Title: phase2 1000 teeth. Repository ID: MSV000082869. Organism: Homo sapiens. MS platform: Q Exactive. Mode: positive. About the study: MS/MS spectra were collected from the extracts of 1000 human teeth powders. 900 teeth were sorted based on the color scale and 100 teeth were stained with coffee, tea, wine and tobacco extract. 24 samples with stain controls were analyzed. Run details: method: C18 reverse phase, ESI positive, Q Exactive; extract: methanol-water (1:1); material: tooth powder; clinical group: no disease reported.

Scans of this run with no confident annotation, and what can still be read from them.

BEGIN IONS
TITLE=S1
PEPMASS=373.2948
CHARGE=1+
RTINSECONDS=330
81.0701 72 C6H9+
83.0857 36 C6H11+
93.0700 18 C7H9+
95.0855 76 C7H11+
97.1013 32 C7H13+
107.0856 16 C8H11+
109.1012 50 C8H13+
111.1167 15 C8H15+
121.1011 31 C9H13+
123.1169 35 C9H15+
133.1013 23 C10H13+
135.1167 19 C10H15+
137.1322 20 C10H17+
147.1163 15 C11H15+
149.1329 22 C11H17+
155.1433 27 C10H19O+
161.1328 23 C12H17+
175.1479 17 C13H19+
245.2262 68 C18H29+
263.2366 79 C18H31O+
337.2735 36 C21H37O3+ loss of 2 H2O
355.2848 100 C21H39O4+ loss of H2O
END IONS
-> A weak lead: MG 18:1;O, C21H40O5, [M+H]+. Confidence 0.69.

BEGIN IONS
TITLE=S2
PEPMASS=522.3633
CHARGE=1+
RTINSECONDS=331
81.0701 5 C6H9+
85.0285 16 C4H5O2+
95.0856 6 C7H11+
97.0648 8 C6H9O+
107.0856 7 C8H11+
129.0547 6 C6H9O3+
135.1168 42 C10H15+
153.1274 100 C10H17O+
171.1380 93 C10H19O2+
189.1485 13 C10H21O3+
341.2682 5 C20H37O4+
END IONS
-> [M+NH4]+ of C26H48O9; probably Rha-C10-C10, CCCCCCCC(CC(=O)O)OC(=O)CC(CCCCCCC)OC1OC(C)C(O)C(O)C1O or a near isomer. Class: Fatty Acyls. Confidence 0.76.
Candidates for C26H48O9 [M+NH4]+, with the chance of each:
Rha-C10-C10, CCCCCCCC(CC(=O)O)OC(=O)CC(CCCCCCC)OC1OC(C)C(O)C(O)C1O, p=0.76
not listed, p=0.24

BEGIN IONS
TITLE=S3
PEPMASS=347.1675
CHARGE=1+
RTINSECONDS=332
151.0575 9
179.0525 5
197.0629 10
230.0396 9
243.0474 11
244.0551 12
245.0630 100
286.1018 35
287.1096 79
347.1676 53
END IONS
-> Candidate ion formulas, none certain: C20H27O3S+ 0.46. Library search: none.

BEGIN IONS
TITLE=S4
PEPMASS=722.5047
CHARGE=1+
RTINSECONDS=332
85.1012 20 C6H13+
87.0442 25 C4H7O2+
89.0598 100 C4H9O2+
121.0648 16 C8H9O+
131.0704 10 C6H11O3+
133.0859 75 C6H13O3+
135.0804 5 C9H11O+
147.0805 13 C10H11O+
149.0965 7 C10H13O+
163.1116 6 C11H15O+
165.0907 8 C10H13O2+
175.0964 5 C8H15O4+
177.1122 22 C8H17O4+
191.1058 5 C12H15O2+
247.2055 27 C17H27O+
273.2206 5 C19H29O+
291.2317 39 C19H31O2+
335.2576 7 C21H35O3+
447.3497 4
705.4800 5 C37H69O12+ loss of NH3
722.5045 5 C37H72NO12+ precursor
END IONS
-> Tentatively CCCCCCCCCc1ccc(OCCOCCOCCOCCOCCOCCOCCOCCOCCOCCOCCO)cc1 or a related isomer (C37H68O12, [M+NH4]+). Class: Phenol ethers. Confidence 0.52.
Candidates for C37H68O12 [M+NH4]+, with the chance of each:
CCCCCCCCCc1ccc(OCCOCCOCCOCCOCCOCCOCCOCCOCCOCCOCCO)cc1, p=0.37
CCCCCCC(C)(C)c1ccc(OCCOCCOCCOCCOCCOCCOCCOCCOCCOCCOCCO)cc1, p=0.11
CCC(C)CCC(CC)c1ccc(OCCOCCOCCOCCOCCOCCOCCOCCOCCOCCOCCO)cc1, p=0.06
not listed, p=0.46

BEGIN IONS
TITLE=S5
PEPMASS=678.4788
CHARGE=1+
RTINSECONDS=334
85.1014 19 C6H13+
87.0442 21 C4H7O2+
89.0598 100 C4H9O2+
121.0648 19 C8H9O+
131.0702 8 C6H11O3+
133.0860 63 C6H13O3+
135.0803 5 C9H11O+
147.0802 12 C10H11O+
149.0965 8 C10H13O+
163.1118 5 C11H15O+
165.0912 10 C10H13O2+
177.1123 18 C8H17O4+
247.2057 25 C17H27O+
291.2315 30 C19H31O2+
335.2578 4 C21H35O3+
661.4520 5 C35H65O11+ loss of NH3
678.4797 5 C35H68NO11+ precursor
END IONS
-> Tentatively CCCCCCCCCc1ccc(OCCOCCOCCOCCOCCOCCOCCOCCOCCOCCO)cc1 or a related isomer (C35H64O11, [M+NH4]+). Class: Phenol ethers. Confidence 0.52.
Candidates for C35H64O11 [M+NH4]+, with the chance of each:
CCCCCCCCCc1ccc(OCCOCCOCCOCCOCCOCCOCCOCCOCCOCCO)cc1, p=0.18
CCCCCCC(C)(C)c1ccc(OCCOCCOCCOCCOCCOCCOCCOCCOCCOCCO)cc1, p=0.14
CC(C)CC(C)CC(C)c1ccc(OCCOCCOCCOCCOCCOCCOCCOCCOCCOCCO)cc1, p=0.06
not listed, p=0.62

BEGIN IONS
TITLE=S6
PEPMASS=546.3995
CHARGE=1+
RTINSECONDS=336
85.1013 24 C6H13+
87.0441 10 C4H7O2+
89.0597 100
93.0699 4 C7H9+
121.0648 37 C8H9O+
133.0859 71
135.0802 4 C9H11O+
147.0804 12 C10H11O+
149.0963 5 C10H13O+
163.1118 5 C11H15O+
165.0910 28 C10H13O2+
177.1123 21
209.1172 13 C12H17O3+
247.2056 29 C17H27O+
291.2315 39 C19H31O2+
315.1804 4 C16H27O6+
335.2577 8
403.2326 21 C20H35O8+
529.3737 21 C29H53O8+ loss of NH3
END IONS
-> Tentatively CCCCCCCCCc1ccc(OCCOCCOCCOCCOCCOCCOCCO)cc1 or a related isomer (C29H52O8, [M+NH4]+). Class: Benzene and substituted derivatives. Confidence 0.52.
Candidates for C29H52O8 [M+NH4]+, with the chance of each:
CCCCCCCCCc1ccc(OCCOCCOCCOCCOCCOCCOCCO)cc1, p=0.22
CCCCCCC(C)(C)c1ccc(OCCOCCOCCOCCOCCOCCOCCO)cc1, p=0.18
not listed, p=0.60

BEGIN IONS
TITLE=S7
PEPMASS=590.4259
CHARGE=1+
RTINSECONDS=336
85.1013 18 C6H13+
87.0441 15 C4H7O2+
89.0598 100
119.0854 4 C9H11+
121.0648 28 C8H9O+
131.0702 5 C6H11O3+
133.0860 76
135.0802 7 C9H11O+
147.0805 13 C10H11O+
149.0963 9 C10H13O+
163.1122 7 C11H15O+
165.0911 17 C10H13O2+
177.1123 18
209.1172 9 C12H17O3+
247.2056 23 C17H27O+
291.2317 43 C19H31O2+
335.2574 8
447.2588 8 C22H39O9+
573.4014 15 C31H57O9+ loss of NH3
590.4237 4 C31H60NO9+ precursor
END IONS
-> Tentatively CCCCCCCCCc1ccc(OCCOCCOCCOCCOCCOCCOCCOCCO)cc1 or a related isomer (C31H56O9, [M+NH4]+). Class: Phenol ethers. Confidence 0.52.
Candidates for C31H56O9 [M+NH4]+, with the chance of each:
CCCCCCCCCc1ccc(OCCOCCOCCOCCOCCOCCOCCOCCO)cc1, p=0.30
CCCCCCC(C)(C)c1ccc(OCCOCCOCCOCCOCCOCCOCCOCCO)cc1, p=0.20
not listed, p=0.50

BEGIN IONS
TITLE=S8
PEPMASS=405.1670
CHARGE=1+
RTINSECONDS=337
81.0701 6 C6H9+
83.0492 33 C5H7O+
95.0857 6 C7H11+
107.0855 5 C8H11+
109.1014 4 C8H13+
133.0648 100 C9H9O+
140.0378 11
209.0707 7
233.1174 57 C14H17O3+
387.3270 5
405.1676 54 C23H26NaO5+ precursor
END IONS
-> Best ion formula, uncertain: C23H26NaO5+. This scan alone may not settle the call. Confidence 0.68.
Candidates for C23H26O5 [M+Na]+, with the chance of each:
COc1ccc(C2CC(=O)c3c(OC)cc(OC)c(CC=C(C)C)c3O2)cc1, p=0.13
not listed, p=0.87

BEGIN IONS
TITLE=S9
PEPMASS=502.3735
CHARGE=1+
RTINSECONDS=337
85.1013 25 C6H13+
87.0441 7 C4H7O2+
89.0598 100
93.0699 7 C7H9+
121.0648 59 C8H9O+
133.0859 72
135.0804 5 C9H11O+
147.0804 15 C10H11O+
149.0964 6 C10H13O+
163.1117 5 C11H15O+
165.0911 45 C10H13O2+
177.1124 19
209.1172 18 C12H17O3+
247.2056 29 C17H27O+
271.1542 6 C14H23O5+
291.2315 41
335.2581 5
359.2066 58 C18H31O7+
485.3470 30 C27H49O7+ loss of NH3
END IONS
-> Tentatively CCCCCCCCCc1ccc(OCCOCCOCCOCCOCCOCCO)cc1 or a related isomer (C27H48O7, [M+NH4]+). Class: Benzene and substituted derivatives. Confidence 0.51.
Candidates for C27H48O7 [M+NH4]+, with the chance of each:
CCCCCCC(C)(C)c1ccc(OCCOCCOCCOCCOCCOCCO)cc1, p=0.21
CCCCCCCCCc1ccc(OCCOCCOCCOCCOCCOCCO)cc1, p=0.14
not listed, p=0.65

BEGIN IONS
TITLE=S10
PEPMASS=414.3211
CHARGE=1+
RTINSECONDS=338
85.1013 19 C6H13+
89.0598 40
93.0699 7 C7H9+
97.0648 25 C6H9O+
119.0856 10 C9H11+
121.0648 58 C8H9O+
133.0648 74 C9H9O+
133.0859 22
147.0804 5 C10H11O+
165.0911 42 C10H13O2+
177.1123 6
183.1018 4 C10H15O3+
209.1173 11 C12H17O3+
247.1328 32
247.2053 5
271.1538 100 C14H23O5+
291.2312 6
397.2948 9 C23H41O5+ loss of NH3
END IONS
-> Ion C23H44NO5+, likely [M+NH4]+ of C23H40O5; structure open. Confidence 0.96.
Candidates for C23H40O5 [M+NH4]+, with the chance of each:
CCCCCCC(C)(C)c1ccc(OCCOCCOCCOCCO)cc1, p=0.30
not listed, p=0.70

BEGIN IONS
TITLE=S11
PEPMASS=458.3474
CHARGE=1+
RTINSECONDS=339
85.1013 23 C6H13+
89.0598 92
93.0699 10 C7H9+
119.0856 21 C9H11+
121.0649 81 C8H9O+
133.0860 68
135.0804 5 C9H11O+
147.0803 14 C10H11O+
149.0963 9 C10H13O+
165.0912 57 C10H13O2+
177.1118 11
209.1170 23 C12H17O3+
227.1272 6 C12H19O4+
247.2057 17 C17H27O+
269.1168 4
271.1540 4 C14H23O5+
291.2318 27
315.1804 100 C16H27O6+
441.3218 33 C25H45O6+ loss of NH3
447.3474 5
END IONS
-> Tentatively CCCCCCCCCc1ccc(OCCOCCOCCOCCOCCO)cc1 or a related isomer (C25H44O6, [M+NH4]+). Class: Benzene and substituted derivatives. Confidence 0.51.
Candidates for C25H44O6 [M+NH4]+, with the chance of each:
CCCCCCC(C)(C)c1ccc(OCCOCCOCCOCCOCCO)cc1, p=0.28
CCCCCCCCCc1ccc(OCCOCCOCCOCCOCCO)cc1, p=0.14
not listed, p=0.58

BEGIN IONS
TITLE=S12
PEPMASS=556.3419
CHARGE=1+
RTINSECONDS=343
85.1013 5 C6H13+
87.0441 1 C4H7O2+
89.0598 28
97.1012 3 C7H13+
132.0443 4 C8H6NO+
133.0860 14
134.0599 2 C8H8NO+
146.0601 32 C9H8NO+
177.1124 4
202.1591 2 C14H20N+
213.0912 3 C14H13O2+
230.1541 13 C15H20NO+
258.1488 21 C16H20NO2+
371.2283 1
514.2936 6 C26H45NO7P+ loss of C3H6
539.4131 2
556.3423 100 C29H51NO7P+ precursor
END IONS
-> Best ion formula, uncertain: C29H51NO7P+. The call may need more than this one scan. Confidence 0.59.

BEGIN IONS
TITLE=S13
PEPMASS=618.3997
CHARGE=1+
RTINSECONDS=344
83.0491 7 C5H7O+
95.0707 4
107.0493 18 C7H7O+
149.0589 6 C9H9O2+
163.1113 31 C11H15O+
178.1321 5
241.2874 5
267.1225 95 C14H19O5+
323.1848 100 C18H27O5+
415.1741 34
433.1880 21
471.2372 22
527.2982 25
END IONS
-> Ion C35H56NO8+, likely [M+NH4]+ of C35H52O8; structure open. Confidence 0.83.
Candidates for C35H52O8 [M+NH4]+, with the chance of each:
CC(C)(C)c1cc(CCC(=O)OCC(CO)(CO)COC(=O)CCc2cc(C(C)(C)C)c(O)c(C(C)(C)C)c2)ccc1O (in silico), p=0.16
not listed, p=0.84

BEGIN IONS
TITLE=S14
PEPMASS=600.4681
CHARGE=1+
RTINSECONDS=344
85.1013 18 C6H13+
87.0442 6 C4H7O2+
89.0598 100 C4H9O2+
117.0911 9 C6H13O2+
133.0859 55 C6H13O3+
177.1122 17 C8H17O4+
257.2480 8 C16H33O2+
301.2736 4 C18H37O3+
583.4404 6 C30H63O10+ loss of NH3
END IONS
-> Tentatively CCCCCCCCCCOCC(C)OCC(C)OCCOCCOCCOCCOCCOCCOCCO or a related isomer (C30H62O10, [M+NH4]+). Class: Organooxygen compounds. Confidence 0.50.
Candidates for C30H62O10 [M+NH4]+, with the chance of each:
CCCCCCCCCCOCC(C)OCC(C)OCCOCCOCCOCCOCCOCCOCCO, p=0.50
Polidocanol, CCCCCCCCCCCCOCCOCCOCCOCCOCCOCCOCCOCCOCCO, p=0.03
not listed, p=0.47

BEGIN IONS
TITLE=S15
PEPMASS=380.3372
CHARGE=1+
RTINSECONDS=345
80.9482 7
81.0697 9 C6H9+
81.9972 5
89.0597 88
95.0857 8 C7H11+
107.0704 9 C4H11O3+
109.1009 9 C8H13+
133.0859 47
170.7987 7
189.8132 6
195.1225 100 C8H19O5+
344.2244 9
END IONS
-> Tentatively 3,6,9,12-Tetraoxatetracosan-1-ol, CCCCCCCCCCCCOCCOCCOCCOCCO or a related isomer (C20H42O5, [M+NH4]+). Class: Organooxygen compounds. Confidence 0.67.
Candidates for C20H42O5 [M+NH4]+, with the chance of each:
3,6,9,12-Tetraoxatetracosan-1-ol, CCCCCCCCCCCCOCCOCCOCCOCCO, p=0.67
2-[2-[2-(2-dodecan-2-yloxyethoxy)ethoxy]ethoxy]ethanol, CCCCCCCCCCC(C)OCCOCCOCCOCCO, p=0.09
2-[2-[2-(2-dodecan-3-yloxyethoxy)ethoxy]ethoxy]ethanol, CCCCCCCCCC(CC)OCCOCCOCCOCCO, p=0.06
not listed, p=0.18

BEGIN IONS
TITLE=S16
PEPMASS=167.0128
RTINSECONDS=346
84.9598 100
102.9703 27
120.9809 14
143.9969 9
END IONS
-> Reads as inorganic or metal-containing ion. Confidence 0.80.

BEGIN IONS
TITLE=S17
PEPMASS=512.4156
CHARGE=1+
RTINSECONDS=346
85.1013 17 C6H13+
89.0598 100 C4H9O2+
97.1010 4 C7H13+
117.0911 5 C6H13O2+
133.0859 61 C6H13O3+
177.1122 18 C8H17O4+
257.2472 10 C16H33O2+
301.2730 6
327.2011 10 C14H31O8+
495.3892 18 C26H55O8+ loss of NH3
END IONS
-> [M+NH4]+ of C26H54O8; probably Dodecylheptaglycol, CCCCCCCCCCCCOCCOCCOCCOCCOCCOCCOCCO or a near isomer. Class: Organooxygen compounds. Confidence 0.70.
Candidates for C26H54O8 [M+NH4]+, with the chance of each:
Dodecylheptaglycol, CCCCCCCCCCCCOCCOCCOCCOCCOCCOCCOCCO, p=0.70
not listed, p=0.30

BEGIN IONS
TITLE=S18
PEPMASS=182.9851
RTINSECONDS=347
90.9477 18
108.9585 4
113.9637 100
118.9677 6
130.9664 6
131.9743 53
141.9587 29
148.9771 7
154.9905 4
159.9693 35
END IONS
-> Reads as inorganic or metal-containing ion. Confidence 0.80.

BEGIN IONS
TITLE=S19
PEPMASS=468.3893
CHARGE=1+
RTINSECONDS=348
85.1013 16 C6H13+
89.0598 100
97.1013 5 C7H13+
133.0860 54
177.1122 17
257.2476 9 C16H33O2+
283.1747 15 C12H27O7+
451.3631 25 C24H51O7+ loss of NH3
END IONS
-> Ion C24H54NO7+, likely [M+NH4]+ of C24H50O7; structure open. Class: Organooxygen compounds. Confidence 0.82.
Candidates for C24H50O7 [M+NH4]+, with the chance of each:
Hexaethylene glycol monododecyl ether, CCCCCCCCCCCCOCCOCCOCCOCCOCCOCCO, p=0.38
CCCCCCCCCCC(C)OCCOCCOCCOCCOCCOCCO (in silico), p=0.05
not listed, p=0.57

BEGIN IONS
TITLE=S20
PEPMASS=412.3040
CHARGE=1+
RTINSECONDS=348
81.0701 6 C6H9+
83.0858 4 C6H11+
84.0445 47 C4H6NO+
91.0543 5 C7H7+
95.0855 7 C7H11+
102.0550 32 C4H8NO2+
130.0499 100 C5H8NO3+
148.0605 92 C5H10NO4+
320.2577 6 C20H34NO2+ loss of C3H8O3
344.2262 4
END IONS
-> A weak lead: FA 18:1 amide of glutamic acid, C23H41NO5, [M+H]+. Confidence 0.52.

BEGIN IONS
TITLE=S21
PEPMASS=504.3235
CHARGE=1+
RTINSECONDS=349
263.0462 25 C13H12O4P+
319.1088 48 C17H20O4P+
375.1716 100 C21H28O4P+
431.2340 41 C25H36O4P+ loss of C4H11N
487.2967 24 C29H44O4P+ loss of NH3
END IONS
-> [M+NH4]+ of C29H43O4P; best candidate, uncertain: CC(C)(C)c1cc2c(c(C(C)(C)C)c1)OP(=O)(O)Oc1c(cc(C(C)(C)C)cc1C(C)(C)C)C2. Confidence 0.63.
Candidates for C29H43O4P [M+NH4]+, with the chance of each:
CC(C)(C)c1cc2c(c(C(C)(C)C)c1)OP(=O)(O)Oc1c(cc(C(C)(C)C)cc1C(C)(C)C)C2, p=0.63
not listed, p=0.37

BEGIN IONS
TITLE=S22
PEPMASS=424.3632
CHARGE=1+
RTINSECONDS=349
85.1012 20 C6H13+
89.0598 100
133.0859 70
144.0654 10
162.0760 4 C6H12NO4+
177.1121 12
239.1487 26 C10H23O6+
355.2159 5
407.3358 33 C22H47O6+ loss of NH3
END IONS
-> [M+NH4]+ of C22H46O6; probably Laureth-5, CCCCCCCCCCCCOCCOCCOCCOCCOCCO or a near isomer. Class: Organooxygen compounds. Confidence 0.80.
Candidates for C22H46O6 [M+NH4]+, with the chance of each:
Laureth-5, CCCCCCCCCCCCOCCOCCOCCOCCOCCO, p=0.80
not listed, p=0.20
